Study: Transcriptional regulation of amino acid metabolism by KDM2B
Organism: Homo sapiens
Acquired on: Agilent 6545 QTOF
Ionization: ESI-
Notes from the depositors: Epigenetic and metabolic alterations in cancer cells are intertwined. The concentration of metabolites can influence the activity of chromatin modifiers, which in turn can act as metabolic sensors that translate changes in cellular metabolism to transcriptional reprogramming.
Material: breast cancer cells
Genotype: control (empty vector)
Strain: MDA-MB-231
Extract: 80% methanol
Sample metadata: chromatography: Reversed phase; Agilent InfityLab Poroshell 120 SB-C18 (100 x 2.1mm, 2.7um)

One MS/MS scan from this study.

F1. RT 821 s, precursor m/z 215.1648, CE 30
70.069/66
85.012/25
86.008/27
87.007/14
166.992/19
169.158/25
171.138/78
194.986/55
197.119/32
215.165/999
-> Ion formula probably C12H23O3-. A better scan would help confirm this.
